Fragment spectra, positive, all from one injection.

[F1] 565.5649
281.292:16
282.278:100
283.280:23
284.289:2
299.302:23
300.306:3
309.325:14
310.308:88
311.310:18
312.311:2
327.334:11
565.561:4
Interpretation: The ion is C36H73N2O2+. This scan alone may not settle the call. Eluted at 689 s.

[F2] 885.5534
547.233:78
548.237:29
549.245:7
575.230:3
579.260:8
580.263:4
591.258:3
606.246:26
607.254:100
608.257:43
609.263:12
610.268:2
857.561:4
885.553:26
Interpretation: Likely formula C55H72N4O6 ([M+H]+, ion C55H73N4O6+). Class: Tetrapyrroles and derivatives. Eluted at 689 s.
Ranked candidates for C55H72N4O6 [M+H]+: C=CC1=C(C)C2=NC1=CC1=NC(=C(CC)C1=CO)C=c1[nH]c3c(c1C)C(=O)C(C(=O)OC)C=3C1=NC(=C2)C(C)C1CCC(=O)OCC=C(C)CCCC(C)CCCC(C)CCCC(C)C 0.30; C=CC1=C(C)C2=NC1=CC1=NC(=CC3=NC4=C(C5=NC(=C2)C(C)C5CCC(=O)OCC=C(C)CCCC(C)CCCC(C)CCCC(C)C)C(O)(C(=O)OC)C(=O)C4=C3C)C(CC)=C1C 0.07; C=CC1=C2C=C3N=C(C=c4[nH]c5c(c4C)C(=O)C(C(=O)OC)C=5C4=NC(=CC(=N2)C1=CO)C(C)C4CCC(=O)OCC=C(C)CCCC(C)CCCC(C)CCCC(C)C)C(CC)=C3C 0.04; not listed 0.59
Peaks: 547.233 C33H31N4O4+; 579.260 C34H35N4O5+; 606.246 C35H34N4O6+•; 607.254 C35H35N4O6+; 885.553 precursor

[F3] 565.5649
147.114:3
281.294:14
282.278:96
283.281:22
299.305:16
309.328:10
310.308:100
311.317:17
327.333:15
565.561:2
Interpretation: The ion is C36H73N2O2+. Eluted at 690 s.
Peaks: 281.294 C18H37N2+; 282.278 C18H36NO+; 299.305 C18H39N2O+; 309.328 C20H41N2+; 565.561 precursor

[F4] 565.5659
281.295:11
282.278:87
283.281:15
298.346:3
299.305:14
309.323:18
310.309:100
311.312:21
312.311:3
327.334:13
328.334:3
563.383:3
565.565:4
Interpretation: Likely N-[2-(hexadecanoylamino)ethyl]octadecanamide, CCCCCCCCCCCCCCCCCC(=O)NCCNC(=O)CCCCCCCCCCCCCCC or a close isomer (C36H72N2O2, [M+H]+). Class: Fatty Acyls. Eluted at 691 s.
Ranked candidates for C36H72N2O2 [M+H]+: N-[2-(hexadecanoylamino)ethyl]octadecanamide, CCCCCCCCCCCCCCCCCC(=O)NCCNC(=O)CCCCCCCCCCCCCCC 0.73; not listed 0.27
Peaks: 281.295 C18H37N2+; 282.278 C18H36NO+; 299.305 C18H39N2O+; 310.309 C20H40NO+; 565.565 precursor

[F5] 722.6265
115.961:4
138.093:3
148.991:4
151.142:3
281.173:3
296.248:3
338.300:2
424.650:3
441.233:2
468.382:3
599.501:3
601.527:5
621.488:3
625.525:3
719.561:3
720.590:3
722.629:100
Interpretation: The ion is C42H85NNaO6+. This ion alone may not settle the call. Eluted at 693 s.

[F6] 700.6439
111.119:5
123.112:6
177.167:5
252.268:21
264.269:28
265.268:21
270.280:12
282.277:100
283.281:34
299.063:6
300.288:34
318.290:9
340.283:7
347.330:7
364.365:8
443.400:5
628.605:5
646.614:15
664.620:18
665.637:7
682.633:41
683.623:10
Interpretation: Likely formula C42H85NO6 ([M+H]+, ion C42H86NO6+). Eluted at 695 s.

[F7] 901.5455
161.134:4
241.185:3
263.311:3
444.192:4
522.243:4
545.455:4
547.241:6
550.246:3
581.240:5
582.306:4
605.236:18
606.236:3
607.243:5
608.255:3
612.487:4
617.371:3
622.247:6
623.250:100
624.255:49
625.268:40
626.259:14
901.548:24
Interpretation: Likely formula C55H72N4O7 ([M+H]+, ion C55H73N4O7+). This scan alone may not settle the call. Eluted at 695 s.
Ranked candidates for C55H72N4O7 [M+H]+: C=Cc1c(C)c2cc3nc(c4c5[nH]c(cc6nc(cc1[nH]2)C(C=O)=C6CC)c(C)c5C(=O)C4(O)C(=O)OC)C(CCC(=O)OCC=C(C)CCCC(C)CCCC(C)CCCC(C)C)C3C 0.37; not listed 0.63
Peaks: 522.243 C37H32NO2+; 547.241 C31H35N2O7+; 581.240 C33H33N4O6+; 605.236 C35H33N4O6+; 623.250 C35H35N4O7+; 625.268 C35H37N4O7+; 901.548 precursor

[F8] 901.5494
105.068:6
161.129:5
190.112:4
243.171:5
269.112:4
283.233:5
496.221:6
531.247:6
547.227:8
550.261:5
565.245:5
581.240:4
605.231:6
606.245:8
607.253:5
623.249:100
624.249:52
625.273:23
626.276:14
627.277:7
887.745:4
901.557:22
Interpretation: Best ion formula, uncertain: C55H73N4O7+. This scan alone may not settle the call. Eluted at 696 s.
Ranked candidates for C55H72N4O7 [M+H]+: C=Cc1c(C)c2cc3nc(c4c5[nH]c(cc6nc(cc1[nH]2)C(C=O)=C6CC)c(C)c5C(=O)C4(O)C(=O)OC)C(CCC(=O)OCC=C(C)CCCC(C)CCCC(C)CCCC(C)C)C3C 0.33; not listed 0.67
Peaks: 161.129 C7H17N2O2+; 243.171 C12H23N2O3+; 496.221 C30H30N3O4+; 531.247 C31H35N2O6+; 565.245 C33H33N4O5+; 581.240 C33H33N4O6+; 607.253 C35H35N4O6+; 623.249 C35H35N4O7+; 626.276 C40H38N2O5+•; 901.557 precursor

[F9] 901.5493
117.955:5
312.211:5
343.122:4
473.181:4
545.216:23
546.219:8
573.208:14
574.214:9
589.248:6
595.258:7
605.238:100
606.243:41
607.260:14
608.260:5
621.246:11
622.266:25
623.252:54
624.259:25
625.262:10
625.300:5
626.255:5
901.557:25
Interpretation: Likely formula C55H72N4O7 ([M+H]+, ion C55H73N4O7+). Eluted at 711 s.
Ranked candidates for C55H72N4O7 [M+H]+: C=Cc1c(C)c2cc3nc(c4c5[nH]c(cc6nc(cc1[nH]2)C(C=O)=C6CC)c(C)c5C(=O)C4(O)C(=O)OC)C(CCC(=O)OCC=C(C)CCCC(C)CCCC(C)CCCC(C)C)C3C 0.31; not listed 0.69
Peaks: 312.211 C12H30N3O6+; 343.122 C25H15N2+; 473.181 C26H25N4O5+; 545.216 C33H29N4O4+; 605.238 C35H33N4O6+; 621.246 C36H35N3O7+•; 622.266 C37H38N2O7+•; 623.252 C35H35N4O7+; 624.259 C35H36N4O7+•; 625.300 C36H41N4O6+; 901.557 precursor

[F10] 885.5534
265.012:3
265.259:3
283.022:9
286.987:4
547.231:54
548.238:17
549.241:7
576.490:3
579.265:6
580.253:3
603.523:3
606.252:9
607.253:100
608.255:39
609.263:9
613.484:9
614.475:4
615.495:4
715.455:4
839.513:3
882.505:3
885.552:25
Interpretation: Likely formula C55H72N4O6 ([M+H]+, ion C55H73N4O6+). Class: Tetrapyrroles and derivatives. Eluted at 731 s.
Ranked candidates for C55H72N4O6 [M+H]+: C=CC1=C(C)C2=NC1=CC1=NC(=C(CC)C1=CO)C=c1[nH]c3c(c1C)C(=O)C(C(=O)OC)C=3C1=NC(=C2)C(C)C1CCC(=O)OCC=C(C)CCCC(C)CCCC(C)CCCC(C)C 0.30; C=CC1=C(C)C2=NC1=CC1=NC(=CC3=NC4=C(C5=NC(=C2)C(C)C5CCC(=O)OCC=C(C)CCCC(C)CCCC(C)CCCC(C)C)C(O)(C(=O)OC)C(=O)C4=C3C)C(CC)=C1C 0.07; C=CC1=C2C=C3N=C(C=c4[nH]c5c(c4C)C(=O)C(C(=O)OC)C=5C4=NC(=CC(=N2)C1=CO)C(C)C4CCC(=O)OCC=C(C)CCCC(C)CCCC(C)CCCC(C)C)C(CC)=C3C 0.04; not listed 0.59
Peaks: 547.231 C33H31N4O4+; 607.253 C35H35N4O6+; 885.552 precursor

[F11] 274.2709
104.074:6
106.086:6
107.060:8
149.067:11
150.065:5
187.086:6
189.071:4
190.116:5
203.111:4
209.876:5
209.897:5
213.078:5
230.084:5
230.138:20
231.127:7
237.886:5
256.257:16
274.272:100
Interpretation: No formula scored well. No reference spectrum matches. Eluted at 739 s.

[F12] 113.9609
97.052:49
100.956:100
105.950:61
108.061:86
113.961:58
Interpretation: Reads as inorganic or metal-containing ion. This scan alone may not settle the call. Eluted at 748 s.

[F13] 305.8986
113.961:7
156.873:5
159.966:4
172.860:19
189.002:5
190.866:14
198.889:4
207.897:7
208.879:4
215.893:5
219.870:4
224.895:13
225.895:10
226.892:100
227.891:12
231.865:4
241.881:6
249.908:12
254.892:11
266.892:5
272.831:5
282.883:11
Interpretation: Reads as inorganic or metal-containing ion. Eluted at 749 s.

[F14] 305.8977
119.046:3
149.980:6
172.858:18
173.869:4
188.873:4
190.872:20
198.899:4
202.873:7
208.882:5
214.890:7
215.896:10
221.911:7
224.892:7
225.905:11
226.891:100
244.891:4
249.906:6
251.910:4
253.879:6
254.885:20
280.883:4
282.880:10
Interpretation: Reads as inorganic or metal-containing ion. Eluted at 751 s.

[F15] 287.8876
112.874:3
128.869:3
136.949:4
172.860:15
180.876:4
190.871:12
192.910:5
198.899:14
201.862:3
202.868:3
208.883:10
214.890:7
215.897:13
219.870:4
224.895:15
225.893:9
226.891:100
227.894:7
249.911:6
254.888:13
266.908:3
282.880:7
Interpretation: Reads as inorganic or metal-containing ion. Eluted at 753 s.

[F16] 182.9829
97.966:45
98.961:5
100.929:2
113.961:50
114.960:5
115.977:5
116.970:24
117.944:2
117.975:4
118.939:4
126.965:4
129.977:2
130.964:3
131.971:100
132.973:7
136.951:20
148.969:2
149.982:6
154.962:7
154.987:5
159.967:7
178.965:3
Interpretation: Reads as inorganic or metal-containing ion. Eluted at 754 s.

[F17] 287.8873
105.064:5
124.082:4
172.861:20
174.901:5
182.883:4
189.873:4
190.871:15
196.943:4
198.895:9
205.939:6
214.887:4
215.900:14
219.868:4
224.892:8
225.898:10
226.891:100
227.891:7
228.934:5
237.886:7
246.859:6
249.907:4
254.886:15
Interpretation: Reads as inorganic or metal-containing ion. This scan alone may not settle the call. Eluted at 757 s.

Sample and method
Sample origin: Atta texana
Mass spectrometer: maXis
Method: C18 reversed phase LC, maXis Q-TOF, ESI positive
Extract: dichloromethane-methanol (2:1)
Material: fungus garden
Setting: fungus garden layer A
Data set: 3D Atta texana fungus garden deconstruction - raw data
